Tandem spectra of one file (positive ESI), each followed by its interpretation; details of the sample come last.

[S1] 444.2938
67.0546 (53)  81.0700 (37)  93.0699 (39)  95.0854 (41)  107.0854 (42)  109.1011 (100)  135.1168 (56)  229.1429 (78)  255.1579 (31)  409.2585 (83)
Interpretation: Tentative composition C23H42NO7+. This spectrum alone may not be enough to confirm it. RT 5.0 min.
Peaks:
67.0546 C5H7+
81.0700 C6H9+
93.0699 C7H9+
95.0854 C7H11+
107.0854 C8H11+
109.1011 C8H13+
135.1168 C10H15+
229.1429 C12H21O4+
255.1579 C14H23O4+
409.2585 C23H37O6+ loss of H2O + NH3

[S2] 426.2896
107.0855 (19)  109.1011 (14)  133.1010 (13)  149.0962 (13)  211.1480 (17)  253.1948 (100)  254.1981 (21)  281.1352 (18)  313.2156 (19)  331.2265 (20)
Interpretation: Low-mass fragments fit 133.1010 C10H13+, 109.1011 C8H13+, 107.0855 C8H11+. RT 4.7 min.

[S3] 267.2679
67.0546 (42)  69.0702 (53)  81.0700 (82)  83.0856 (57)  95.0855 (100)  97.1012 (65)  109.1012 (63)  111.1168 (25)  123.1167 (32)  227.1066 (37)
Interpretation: A weak lead: FOH 18:2, C18H34O, [M+H]+. RT 4.8 min.
Peaks:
67.0546 C5H7+
69.0702 C5H9+
81.0700 C6H9+
83.0856 C6H11+
95.0855 C7H11+
97.1012 C7H13+
109.1012 C8H13+
111.1168 C8H15+
123.1167 C9H15+

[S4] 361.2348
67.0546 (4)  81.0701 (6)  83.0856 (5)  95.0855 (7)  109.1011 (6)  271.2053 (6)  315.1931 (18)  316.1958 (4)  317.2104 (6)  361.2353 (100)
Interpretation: Tentative composition C20H34NaO4+. RT 5.1 min.
Peaks:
67.0546 C5H7+
81.0701 C6H9+
83.0856 C6H11+
95.0855 C7H11+
109.1011 C8H13+
271.2053 C19H27O+ loss of CH7NaO3
315.1931 C18H28NaO3+ loss of C2H6O
361.2353 C20H34NaO4+ precursor

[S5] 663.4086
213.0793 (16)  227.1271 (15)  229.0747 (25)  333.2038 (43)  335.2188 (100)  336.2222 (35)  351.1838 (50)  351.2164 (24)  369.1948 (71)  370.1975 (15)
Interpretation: No annotation. RT 4.8 min.

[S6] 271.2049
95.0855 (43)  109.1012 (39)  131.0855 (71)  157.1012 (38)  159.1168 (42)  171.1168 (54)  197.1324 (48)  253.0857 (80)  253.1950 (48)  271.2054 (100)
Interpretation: Ion formula C19H27O+; adduct and structure open. RT 5.0 min.
Peaks:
95.0855 C7H11+
109.1012 C8H13+
131.0855 C10H11+
157.1012 C12H13+
159.1168 C12H15+
171.1168 C13H15+
197.1324 C15H17+ loss of C4H10O
253.1950 C19H25+ loss of H2O
271.2054 C19H27O+ precursor

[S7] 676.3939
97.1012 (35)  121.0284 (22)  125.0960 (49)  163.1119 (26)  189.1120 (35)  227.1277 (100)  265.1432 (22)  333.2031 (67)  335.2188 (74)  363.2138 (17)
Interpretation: Low-mass fragments fit 97.1012 C7H13+. RT 4.7 min.

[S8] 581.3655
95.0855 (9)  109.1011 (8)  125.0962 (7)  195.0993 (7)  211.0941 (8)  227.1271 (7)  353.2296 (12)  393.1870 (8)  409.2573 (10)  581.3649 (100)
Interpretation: Low-mass fragments fit 109.1011 C8H13+, 95.0855 C7H11+. RT 4.8 min.

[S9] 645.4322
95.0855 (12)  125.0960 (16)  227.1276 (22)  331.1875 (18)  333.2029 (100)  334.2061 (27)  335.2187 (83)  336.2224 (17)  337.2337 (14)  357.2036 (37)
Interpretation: Tentative composition C36H62NaO8+. RT 4.8 min.
Peaks:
95.0855 C7H11+
125.0960 C8H13O+
227.1276 C12H19O4+
331.1875 C18H28NaO4+
333.2029 C18H30NaO4+
335.2187 C18H32NaO4+
337.2337 C18H34NaO4+
357.2036 C20H30NaO4+

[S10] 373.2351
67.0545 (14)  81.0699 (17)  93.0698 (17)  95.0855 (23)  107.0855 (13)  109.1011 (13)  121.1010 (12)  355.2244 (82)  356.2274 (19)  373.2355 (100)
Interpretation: C21H34NaO4+; most likely C21H34O4 as [M+Na]+. No structure assigned. A better scan would help confirm this. RT 4.9 min.
Peaks:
67.0545 C5H7+
81.0699 C6H9+
93.0698 C7H9+
95.0855 C7H11+
107.0855 C8H11+
109.1011 C8H13+
121.1010 C9H13+
355.2244 C21H32NaO3+ loss of H2O
373.2355 C21H34NaO4+ precursor

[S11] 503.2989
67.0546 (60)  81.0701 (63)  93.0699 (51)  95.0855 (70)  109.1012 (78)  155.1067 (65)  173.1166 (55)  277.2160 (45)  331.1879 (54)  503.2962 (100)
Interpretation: Formula candidates: C29H43O7+ (94% of fragment height); C27H44NaO7+ (100% of fragment height). If C29H43O7+: main product ions: 277.2160 C18H29O2+, 173.1166 C9H17O3+, 155.1067 C9H15O2+, 109.1012 C8H13+, 95.0855 C7H11+, 93.0699 C7H9+, 81.0701 C6H9+, 67.0546 C5H7+. RT 5.1 min.

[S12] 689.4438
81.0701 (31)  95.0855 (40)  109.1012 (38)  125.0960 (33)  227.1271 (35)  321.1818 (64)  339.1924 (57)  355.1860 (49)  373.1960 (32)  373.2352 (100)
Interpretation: Low-mass fragments fit 109.1012 C8H13+, 95.0855 C7H11+, 81.0701 C6H9+. RT 5.1 min.

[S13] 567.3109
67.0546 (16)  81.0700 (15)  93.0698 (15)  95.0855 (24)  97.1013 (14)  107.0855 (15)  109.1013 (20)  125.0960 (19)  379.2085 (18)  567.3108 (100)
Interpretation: Formula candidates: C25H47N2O12+ (100% of fragment height). Low-mass fragments fit 109.1013 C8H13+, 107.0855 C8H11+, 97.1013 C7H13+, 95.0855 C7H11+, 93.0698 C7H9+, 81.0700 C6H9+, 67.0546 C5H7+. RT 4.9 min.

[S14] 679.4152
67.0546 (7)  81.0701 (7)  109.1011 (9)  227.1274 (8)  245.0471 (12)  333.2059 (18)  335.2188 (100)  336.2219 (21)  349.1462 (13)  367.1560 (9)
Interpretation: Low-mass fragments fit 109.1011 C8H13+, 81.0701 C6H9+, 67.0546 C5H7+. RT 4.8 min.

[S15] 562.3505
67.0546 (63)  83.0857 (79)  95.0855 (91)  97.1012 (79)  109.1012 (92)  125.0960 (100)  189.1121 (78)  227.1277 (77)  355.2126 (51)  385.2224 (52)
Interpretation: Low-mass fragments fit 109.1012 C8H13+, 97.1012 C7H13+, 95.0855 C7H11+, 83.0857 C6H11+, 67.0546 C5H7+. RT 4.9 min.

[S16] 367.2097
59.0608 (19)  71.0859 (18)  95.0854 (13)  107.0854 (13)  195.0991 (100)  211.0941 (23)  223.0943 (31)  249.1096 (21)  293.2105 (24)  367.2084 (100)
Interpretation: Tentative composition C18H32NaO6+. RT 4.8 min.
Peaks:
71.0859 C5H11+
95.0854 C7H11+
107.0854 C8H11+
195.0991 C9H16NaO3+
211.0941 C9H16NaO4+
223.0943 C10H16NaO4+
249.1096 C12H18NaO4+
293.2105 C18H29O3+ loss of H3NaO3
367.2084 C18H32NaO6+ precursor

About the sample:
Organism: Mus musculus
Acquired on: Q Exactive
Study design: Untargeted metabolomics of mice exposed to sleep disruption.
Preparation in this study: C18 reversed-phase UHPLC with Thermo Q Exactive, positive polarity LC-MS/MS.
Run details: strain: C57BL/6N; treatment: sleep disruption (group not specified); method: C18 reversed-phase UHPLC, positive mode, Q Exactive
Data set: ONR MouseStudy
